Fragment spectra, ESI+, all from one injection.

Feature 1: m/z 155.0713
{"mass_to_charge": [85.066, 155.071, 127.077, 86.069, 109.065, 128.080, 93.069, 91.055, 146.049, 127.113, 81.073, 85.092, 137.060, 95.049, 109.040, 137.089, 84.973, 110.097], "h": [100, 96, 48, 36, 32, 23, 17, 16, 16, 14, 13, 13, 13, 13, 12, 12, 10, 9], "assignment": ["C5H9O+ (loss of C3H2O2)", "precursor", "C7H11O2+ (loss of CO)", "", "C7H9O+ (loss of CH2O2)", "", "C7H9+ (loss of CH2O3)", "C7H7+ (loss of CH2O2 + H2O)", "", "", "", "", "C8H9O2+ (loss of H2O)", "C6H7O+ (loss of C2H4O2)", "", "", "", ""]}
Annotation: Composition C8H11O3+; not identified further. A better scan would help confirm this. Estimated probability 0.95. It comes off at 2.6 min.

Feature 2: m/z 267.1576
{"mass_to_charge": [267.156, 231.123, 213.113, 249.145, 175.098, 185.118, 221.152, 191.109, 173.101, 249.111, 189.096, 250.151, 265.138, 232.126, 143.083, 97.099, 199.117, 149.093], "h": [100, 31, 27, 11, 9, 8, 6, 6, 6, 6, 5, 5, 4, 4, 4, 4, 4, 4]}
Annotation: Ion formula probably C15H23O4+. A better scan would help confirm this. It comes off at 2.6 min.

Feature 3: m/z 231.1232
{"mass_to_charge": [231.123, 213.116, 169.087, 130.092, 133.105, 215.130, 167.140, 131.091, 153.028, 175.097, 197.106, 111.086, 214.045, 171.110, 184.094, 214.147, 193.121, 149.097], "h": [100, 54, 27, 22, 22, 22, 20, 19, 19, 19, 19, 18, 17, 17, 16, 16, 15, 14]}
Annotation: Ion formula probably C11H19O5+. A better scan would help confirm this. It comes off at 2.6 min.

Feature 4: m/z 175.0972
{"mass_to_charge": [175.097, 157.084, 111.081, 129.091, 139.075, 97.984, 157.113, 158.948, 168.068, 83.089, 85.028, 146.820, 158.089, 97.067, 136.072, 156.101, 86.069, 113.099], "h": [100, 23, 8, 8, 7, 5, 5, 5, 5, 4, 4, 4, 4, 4, 3, 3, 3, 3], "assignment": ["precursor", "C8H13O3+ (loss of H2O)", "C7H11O+ (loss of CH2O2 + H2O)", "C7H13O2+ (loss of CH2O2)", "C8H11O2+ (loss of 2 H2O)", "", "", "", "", "", "C4H5O2+ (loss of C4H10O2)", "", "", "", "", "", "", ""]}
Annotation: Likely formula C8H14O4 ([M+H]+, ion C8H15O4+). Estimated probability 0.84. It comes off at 2.7 min.

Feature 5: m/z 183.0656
{"mass_to_charge": [183.066, 155.071, 123.046, 95.052, 153.056, 110.041, 156.078, 140.045, 169.049, 170.059, 165.092, 167.104, 177.987, 113.101, 125.063, 155.105, 93.069, 119.087], "h": [100, 60, 57, 32, 22, 19, 17, 15, 15, 15, 14, 14, 14, 13, 12, 12, 11, 11], "assignment": ["precursor", "C8H11O3+ (loss of CO)", "C7H7O2+ (loss of C2H4O2)", "", "C8H9O3+ (loss of CH2O)", "", "", "", "C8H9O4+ (loss of CH2)", "", "", "", "", "", "", "", "C7H9+ (loss of C2H2O4)", ""]}
Annotation: [M+H]+ of C9H10O4; best candidate, uncertain: Syringaldehyde, COc1cc(C=O)cc(OC)c1O. A better scan would help confirm this. Estimated probability 0.66. It comes off at 2.7 min.
Possible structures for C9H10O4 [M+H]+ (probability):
Syringaldehyde, COc1cc(C=O)cc(OC)c1O 0.66
none of these 0.34

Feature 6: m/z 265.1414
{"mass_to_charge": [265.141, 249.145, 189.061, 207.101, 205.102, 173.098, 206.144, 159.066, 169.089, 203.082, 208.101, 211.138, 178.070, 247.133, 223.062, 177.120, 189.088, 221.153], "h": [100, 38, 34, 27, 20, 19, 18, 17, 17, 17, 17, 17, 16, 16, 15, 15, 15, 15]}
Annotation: Composition C15H21O4+; not identified further. A better scan would help confirm this. Much of the strong signal is not assigned to this ion. It comes off at 2.7 min.

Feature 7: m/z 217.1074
{"mass_to_charge": [217.108, 173.082, 155.071, 111.045, 129.055, 101.060, 174.086, 127.081, 156.072, 89.059, 130.058, 199.096, 207.077, 93.071, 181.058, 189.102, 112.047, 147.061], "h": [100, 39, 20, 6, 6, 5, 4, 3, 2, 2, 2, 1, 1, 1, 1, 1, 1, 1], "assignment": ["precursor", "C8H13O4+ (loss of C2H4O)", "C8H11O3+ (loss of C2H6O2)", "C6H7O2+", "C6H9O3+ (loss of C4H8O2)", "C5H9O2+", "", "", "", "C4H9O2+", "", "", "", "", "", "", "", ""]}
Annotation: Composition C10H17O5+; not identified further. A better scan would help confirm this. Estimated probability 0.97. It comes off at 2.7 min.

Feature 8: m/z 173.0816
{"mass_to_charge": [173.081, 155.071, 127.076, 111.044, 101.061, 155.047, 128.079, 87.043, 89.028, 110.101, 156.073, 124.045, 83.047, 113.057, 129.050, 109.103], "h": [100, 10, 7, 7, 3, 3, 2, 2, 2, 2, 2, 2, 2, 2, 2, 1], "assignment": ["precursor", "C8H11O3+ (loss of H2O)", "C7H11O2+ (loss of CH2O2)", "C6H7O2+ (loss of C2H6O2)", "C5H9O2+ (loss of C3H4O2)", "", "", "C4H7O2+ (loss of C4H6O2)", "", "", "", "", "C5H7O+ (loss of C3H6O3)", "", "", ""]}
Annotation: Likely formula C8H12O4 ([M+H]+, ion C8H13O4+). Estimated probability 0.81. It comes off at 2.7 min.
Possible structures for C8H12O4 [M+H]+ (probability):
3,4-dimethoxy-5-hydroxybenzaldehyde, COC(=CO)C(=CCC=O)OC 0.11
6,7-dioxooctanoic acid, CC(=O)C(=O)CCCCC(=O)O 0.04
none of these 0.85

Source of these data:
Species: Homo sapiens
MS platform: maXis
Method: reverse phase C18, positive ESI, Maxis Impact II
Clinical group: healthy
Material: skin swab, armpit
Time: Week 10
Dataset: Lululemon clothes study
